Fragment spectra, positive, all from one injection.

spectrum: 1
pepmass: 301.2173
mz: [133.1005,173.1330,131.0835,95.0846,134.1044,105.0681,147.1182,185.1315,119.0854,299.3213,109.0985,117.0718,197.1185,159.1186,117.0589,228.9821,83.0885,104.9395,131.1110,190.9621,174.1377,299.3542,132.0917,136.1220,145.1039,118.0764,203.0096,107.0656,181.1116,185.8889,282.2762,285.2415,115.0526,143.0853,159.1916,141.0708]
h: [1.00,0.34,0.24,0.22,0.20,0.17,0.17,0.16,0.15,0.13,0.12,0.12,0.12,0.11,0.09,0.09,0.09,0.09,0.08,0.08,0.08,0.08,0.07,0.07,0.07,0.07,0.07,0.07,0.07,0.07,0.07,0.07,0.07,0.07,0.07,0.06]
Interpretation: Small ions: 143.0853 C11H11+, 133.1005 C10H13+, 119.0854 C9H11+. No confident formula. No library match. Observed at 4.5 min.

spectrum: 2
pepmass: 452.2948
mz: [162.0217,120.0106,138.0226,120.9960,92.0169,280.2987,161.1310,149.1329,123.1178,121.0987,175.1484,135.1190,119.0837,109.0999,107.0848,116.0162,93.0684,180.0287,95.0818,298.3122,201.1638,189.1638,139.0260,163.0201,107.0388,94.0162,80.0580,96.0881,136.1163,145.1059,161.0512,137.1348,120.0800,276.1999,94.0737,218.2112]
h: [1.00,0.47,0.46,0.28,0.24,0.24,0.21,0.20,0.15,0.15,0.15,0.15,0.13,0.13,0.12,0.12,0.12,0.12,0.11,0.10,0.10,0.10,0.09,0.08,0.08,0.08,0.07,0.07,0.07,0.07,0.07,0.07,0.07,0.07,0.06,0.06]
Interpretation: Small ions: 107.0848 C8H11+. No confident formula. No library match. Observed at 4.1 min.

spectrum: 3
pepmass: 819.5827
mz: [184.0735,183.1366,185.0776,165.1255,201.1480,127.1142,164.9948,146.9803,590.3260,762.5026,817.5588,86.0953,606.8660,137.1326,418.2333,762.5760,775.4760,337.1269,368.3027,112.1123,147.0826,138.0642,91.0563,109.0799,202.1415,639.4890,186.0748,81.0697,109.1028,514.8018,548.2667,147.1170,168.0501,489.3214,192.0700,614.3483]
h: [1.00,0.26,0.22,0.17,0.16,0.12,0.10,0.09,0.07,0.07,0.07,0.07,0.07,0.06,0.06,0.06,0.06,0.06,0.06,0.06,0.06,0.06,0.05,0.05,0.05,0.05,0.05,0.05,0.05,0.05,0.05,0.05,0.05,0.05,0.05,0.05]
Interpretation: Small ions: 137.1326 C10H17+, 112.1123 C7H14N+, 81.0697 C6H9+. No confident formula. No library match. Observed at 6.2 min.

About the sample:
Species: Mus musculus
Mass spectrometer: impact
Genotype: ApoE knockout
Material: feces
Dataset: ApoE-Knockout Mice Hypoxia Antibiotics
Tags: Fecal, Mouse, Hypoxia
Repository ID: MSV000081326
